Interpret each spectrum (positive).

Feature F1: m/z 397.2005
[91.055,2] [C7H7+] [95.050,2] [C6H7O+] [101.024,4] [C4H5O3+] [105.070,2] [C8H9+] [107.086,11] [C8H11+] [111.044,2] [C6H7O2+] [119.085,18] [C9H11+] [129.054,4] [C6H9O3+] [133.065,15] [C9H9O+] [133.101,3] [C10H13+] [135.080,33] [C9H11O+] [145.101,4] [C11H13+] [149.096,5] [C10H13O+] [157.101,3] [C12H13+] [161.097,2] [C11H13O+] [171.117,4] [C13H15+] [199.112,6] [C14H15O+] [207.101,30] [C12H15O3+] [217.122,3] [C14H17O2+] [263.128,31] [C15H19O4+] [380.311,3] [397.202,100] [C24H29O5+ (precursor)]
Assignment: Tentative composition C24H29O5+. Confidence 0.58. RT 1.1 min.
Structure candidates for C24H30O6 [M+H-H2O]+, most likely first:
- 0.10 Dimethyldibenzylidene sorbitol, Cc1ccc(C2OC3COC(c4ccc(C)c(C)c4)OC3C(C(O)CO)O2)cc1C
- 0.03 Cc1cc(C)cc(C2OC3COC(c4cc(C)cc(C)c4)OC3C(C(O)CO)O2)c1
- 0.87 other

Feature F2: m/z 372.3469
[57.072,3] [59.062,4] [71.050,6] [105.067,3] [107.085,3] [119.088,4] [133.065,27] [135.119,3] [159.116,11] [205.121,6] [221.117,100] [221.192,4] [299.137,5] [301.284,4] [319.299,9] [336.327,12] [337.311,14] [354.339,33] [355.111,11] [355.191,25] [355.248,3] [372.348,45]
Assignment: Tentative composition C22H46NO3+. This scan alone may not settle the call. RT 1.4 min.

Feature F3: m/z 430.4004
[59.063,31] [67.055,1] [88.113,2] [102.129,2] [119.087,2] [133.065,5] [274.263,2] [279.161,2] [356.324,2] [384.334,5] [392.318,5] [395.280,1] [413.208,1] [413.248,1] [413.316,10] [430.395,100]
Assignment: By mass alone: 119.087 C9H11+, 88.113 C5H14N+. No confident formula. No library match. RT 1.4 min.

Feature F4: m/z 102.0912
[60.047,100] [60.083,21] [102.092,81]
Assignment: Tentative composition C5H12NO+. RT 1.3 min.

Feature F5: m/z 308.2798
[57.072,3] [71.087,4] [85.100,3] [89.060,18] [133.086,7] [151.096,66] [C6H15O4+] [291.253,100] [C16H35O4+ (loss of NH3)] [308.280,42] [C16H38NO4+ (precursor)]
Assignment: Tentative composition C16H38NO4+. Confidence 0.69. RT 1.2 min.
Structure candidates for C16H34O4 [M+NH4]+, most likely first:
- 0.20 2-[2-(2-decoxyethoxy)ethoxy]ethanol, CCCCCCCCCCOCCOCCOCCO
- 0.04 2-[2-[2-(3-methylnonoxy)ethoxy]ethoxy]ethanol, CCCCCCC(C)CCOCCOCCOCCO
- 0.04 2-[2-[2-(8-methylnonoxy)ethoxy]ethoxy]ethanol, CC(C)CCCCCCCOCCOCCOCCO
- 0.03 2-[2-[2-(2-methylnonoxy)ethoxy]ethoxy]ethanol, CCCCCCCC(C)COCCOCCOCCO
- 0.69 other

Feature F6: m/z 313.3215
[57.072,1] [60.047,1] [71.087,1] [91.055,5] [C7H7+] [130.160,1] [142.159,9] [C9H20N+] [149.024,5] [172.169,17] [C10H22NO+] [184.173,1] [205.087,2] [239.069,1] [313.323,100] [C19H41N2O+ (precursor)]
Assignment: Ion C19H41N2O+, likely [M+H]+ of C19H40N2O; structure open. Confidence 0.89. RT 1.2 min.

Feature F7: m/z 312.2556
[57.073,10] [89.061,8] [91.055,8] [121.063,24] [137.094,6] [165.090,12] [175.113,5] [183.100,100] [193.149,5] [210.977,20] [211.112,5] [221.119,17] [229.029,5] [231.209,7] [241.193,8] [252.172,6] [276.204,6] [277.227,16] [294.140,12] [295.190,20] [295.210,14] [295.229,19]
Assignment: Mass differences fit NH3 to 295.229. By mass alone: 91.055 C7H7+. No confident formula. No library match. RT 1.3 min.

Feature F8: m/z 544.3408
[88.113,1] [102.126,1] [119.088,1] [124.999,1] [133.085,1] [146.154,1] [184.073,36] [C5H15NO4P+] [327.194,1] [373.230,1] [457.300,2] [491.016,1] [526.321,5] [527.181,3] [527.207,1] [527.408,1] [542.600,1] [544.341,100] [C28H51NO7P+ (precursor)]
Assignment: Ion C28H51NO7P+, likely [M+H]+ of C28H50NO7P; structure open. This scan alone may not settle the call. Confidence 0.93. RT 1.2 min.

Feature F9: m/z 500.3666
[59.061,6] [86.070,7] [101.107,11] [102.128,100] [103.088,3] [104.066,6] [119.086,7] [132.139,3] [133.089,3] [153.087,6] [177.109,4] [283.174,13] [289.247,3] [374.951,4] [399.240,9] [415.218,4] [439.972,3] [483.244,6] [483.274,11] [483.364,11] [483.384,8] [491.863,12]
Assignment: By mass alone: 119.086 C9H11+, 102.128 C6H16N+, 101.107 C5H13N2+, 59.061 C2H7N2+. No confident formula. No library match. RT 1.2 min.

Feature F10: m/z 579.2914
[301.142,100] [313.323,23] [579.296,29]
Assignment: Composition C32H44NaO8+; not identified further. This scan alone may not settle the call. Confidence 0.93. RT 1.2 min.

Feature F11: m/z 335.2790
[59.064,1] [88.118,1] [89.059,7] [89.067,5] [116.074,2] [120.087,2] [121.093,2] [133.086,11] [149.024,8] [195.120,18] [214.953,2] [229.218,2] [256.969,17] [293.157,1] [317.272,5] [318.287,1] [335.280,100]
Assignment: Composition C18H39O5+; not identified further. This scan alone may not settle the call. RT 1.2 min.

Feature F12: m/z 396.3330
[57.072,2] [71.086,4] [C5H11+] [88.111,3] [89.058,6] [118.121,3] [133.086,9] [C6H13O3+] [151.090,3] [177.107,3] [177.116,5] [229.220,2] [239.149,22] [C10H23O6+] [276.186,2] [295.180,6] [333.276,4] [335.994,2] [378.276,2] [379.305,93] [C20H43O6+ (loss of NH3)] [396.332,100] [C20H46NO6+ (precursor)]
Assignment: Ion C20H46NO6+, likely [M+NH4]+ of C20H42O6; structure open. This scan alone may not settle the call. Confidence 0.76. RT 1.3 min.
Structure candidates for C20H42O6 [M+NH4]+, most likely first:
- 0.43 2-[2-[2-[2-(2-decoxyethoxy)ethoxy]ethoxy]ethoxy]ethanol, CCCCCCCCCCOCCOCCOCCOCCOCCO
- 0.57 other

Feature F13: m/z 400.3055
[57.073,7] [88.112,11] [89.062,5] [121.065,12] [C8H9O+] [133.064,20] [C9H9O+] [133.084,5] [143.013,5] [147.079,4] [165.090,11] [177.113,4] [199.072,24] [200.077,14] [209.112,5] [233.115,12] [233.190,4] [249.113,26] [271.155,91] [C14H23O5+] [277.218,4] [299.162,21] [300.167,36] [383.280,100] [C22H39O5+ (loss of NH3)] [400.306,72] [C22H42NO5+ (precursor)]
Assignment: [M+NH4]+ of C22H38O5; best candidate, uncertain: Triton X-45(n=4), CC(C)(C)CC(C)(C)c1ccc(OCCOCCOCCOCCO)cc1. Confidence 0.54. RT 1.2 min.
Structure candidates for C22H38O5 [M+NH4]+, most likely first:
- 0.54 Triton X-45(n=4), CC(C)(C)CC(C)(C)c1ccc(OCCOCCOCCOCCO)cc1
- 0.03 CCCCCC(C)(C)c1ccc(OCCOCCOCCOCCO)cc1
- 0.43 other

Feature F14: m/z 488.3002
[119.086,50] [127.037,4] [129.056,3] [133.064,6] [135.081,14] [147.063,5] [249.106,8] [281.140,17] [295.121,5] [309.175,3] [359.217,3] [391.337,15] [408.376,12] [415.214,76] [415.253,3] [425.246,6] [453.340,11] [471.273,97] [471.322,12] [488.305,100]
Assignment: Mass differences fit NH3 to 471.273. By mass alone: 119.086 C9H11+. No confident formula. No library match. RT 1.4 min.

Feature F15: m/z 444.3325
[57.073,1] [89.061,3] [121.064,5] [C8H9O+] [133.086,5] [147.081,1] [165.091,6] [C10H13O2+] [177.113,2] [185.115,4] [209.116,3] [227.128,1] [233.191,4] [C16H25O+ (piece *CCOc1ccc(C(C)(C)CC(C)(C)C)cc1)] [277.218,5] [299.161,2] [315.181,43] [C16H27O6+ (piece *c1ccc(OCCOCCOCCOCCOCCO)cc1)] [399.253,10] [427.307,61] [C24H43O6+ (loss of NH3)] [427.381,2] [444.332,100] [C24H46NO6+ (precursor)]
Assignment: [M+NH4]+ of C24H42O6, probably CC(C)(C)CC(C)(C)c1ccc(OCCOCCOCCOCCOCCO)cc1. Class: Benzene and substituted derivatives. Confidence 0.77. RT 1.2 min.
Structure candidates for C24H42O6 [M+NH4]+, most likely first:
- 0.77 CC(C)(C)CC(C)(C)c1ccc(OCCOCCOCCOCCOCCO)cc1
- 0.23 other

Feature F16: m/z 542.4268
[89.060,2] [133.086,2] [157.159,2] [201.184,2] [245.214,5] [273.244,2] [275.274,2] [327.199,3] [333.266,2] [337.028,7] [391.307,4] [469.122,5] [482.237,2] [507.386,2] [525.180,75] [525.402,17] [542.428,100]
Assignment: Ion C27H60NO9+, likely [M+NH4]+ of C27H56O9; structure open. RT 1.1 min.

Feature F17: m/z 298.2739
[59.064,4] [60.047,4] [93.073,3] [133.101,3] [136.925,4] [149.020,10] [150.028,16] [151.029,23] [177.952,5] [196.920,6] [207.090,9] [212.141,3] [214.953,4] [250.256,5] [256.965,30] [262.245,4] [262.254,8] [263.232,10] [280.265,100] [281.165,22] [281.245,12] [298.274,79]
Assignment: Candidate ion formulas, none certain: C18H36NO2+ (score 0.64, explains 20%). If right, neutral C18H35NO2, [M+H]+. Assuming C18H36NO2+: fragments: 280.265 C18H34NO+, 262.254 C18H32N+. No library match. RT 1.4 min.

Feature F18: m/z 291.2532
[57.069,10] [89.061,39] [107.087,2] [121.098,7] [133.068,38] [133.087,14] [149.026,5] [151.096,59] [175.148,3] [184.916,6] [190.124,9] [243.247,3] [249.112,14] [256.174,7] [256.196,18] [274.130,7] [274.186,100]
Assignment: By mass alone: 133.087 C6H13O3+, 57.069 C4H9+. No confident formula. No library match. RT 1.2 min.

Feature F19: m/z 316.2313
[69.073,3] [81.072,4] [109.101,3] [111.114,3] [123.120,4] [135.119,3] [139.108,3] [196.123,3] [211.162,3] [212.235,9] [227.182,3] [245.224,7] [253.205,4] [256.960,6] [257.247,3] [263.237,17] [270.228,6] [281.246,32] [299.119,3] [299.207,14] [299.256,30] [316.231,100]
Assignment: Tentative composition C17H34NO2S+. This scan alone may not settle the call. RT 1.3 min.

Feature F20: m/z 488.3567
[89.060,2] [119.085,3] [C9H11+] [121.064,2] [C8H9O+] [133.085,4] [135.081,1] [165.090,4] [C10H13O2+] [177.112,2] [209.117,2] [233.190,4] [C16H25O+ (piece *CCOc1ccc(C(C)(C)CC(C)(C)C)cc1)] [271.157,1] [277.216,7] [281.136,1] [315.177,1] [321.245,2] [359.208,19] [C18H31O7+ (piece *c1ccc(OCCOCCOCCOCCOCCOCCO)cc1)] [415.214,9] [471.251,1] [471.274,2] [471.332,49] [C26H47O7+ (loss of NH3)] [488.359,100] [C26H50NO7+ (precursor)]
Assignment: [M+NH4]+ of C26H46O7, probably CC(C)(C)CC(C)(C)c1ccc(OCCOCCOCCOCCOCCOCCO)cc1. Confidence 0.75. RT 1.2 min.
Structure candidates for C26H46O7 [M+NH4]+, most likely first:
- 0.75 CC(C)(C)CC(C)(C)c1ccc(OCCOCCOCCOCCOCCOCCO)cc1
- 0.25 other

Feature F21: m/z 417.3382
[97.063,3] [119.085,3] [C9H11+] [135.116,1] [C10H15+] [147.118,1] [C11H15+] [175.106,1] [175.148,2] [C13H19+] [177.126,6] [C12H17O+] [185.135,2] [201.169,2] [211.153,1] [213.165,2] [C16H21+] [229.161,1] [299.164,2] [335.126,5] [363.306,3] [C27H39+ (loss of 3 H2O)] [372.350,2] [381.316,11] [C27H41O+ (loss of 2 H2O)] [399.324,24] [C27H43O2+ (loss of H2O)] [399.363,1] [400.232,4] [400.254,27] [417.338,100] [C27H45O3+ (precursor)]
Assignment: Composition C27H45O3+; not identified further. Confidence 0.92. RT 1.2 min.
Structure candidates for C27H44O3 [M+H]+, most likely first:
- 0.30 Calcitriol, C=C1C(=CC=C2CCCC3(C)C2CCC3C(C)CCCC(C)(C)O)CC(O)CC1O
- 0.18 Secalciferol, C=C1CCC(O)CC1=CC=C1CCCC2(C)C1CCC2C(C)CCC(O)C(C)(C)O
- 0.07 Tacalcitol, C=C1C(=CC=C2CCCC3(C)C2CCC3C(C)CCC(O)C(C)C)CC(O)CC1O
- 0.03 7-keto-25-hydroxycholesterol, CC(CCCC(C)(C)O)C1CCC2C3C(=O)C=C4CC(O)CCC4(C)C3CCC12C
- 0.42 other

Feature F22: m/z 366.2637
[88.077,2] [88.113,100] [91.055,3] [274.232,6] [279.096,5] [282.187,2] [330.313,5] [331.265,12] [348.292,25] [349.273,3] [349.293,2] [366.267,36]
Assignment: By mass alone: 88.113 C5H14N+. Candidate ion formulas, none certain: C21H36NO4+ (score 0.33, explains 35%). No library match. RT 1.2 min.

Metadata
Sample metadata: method: positive mode QTOF; run type: pooled QC
Title: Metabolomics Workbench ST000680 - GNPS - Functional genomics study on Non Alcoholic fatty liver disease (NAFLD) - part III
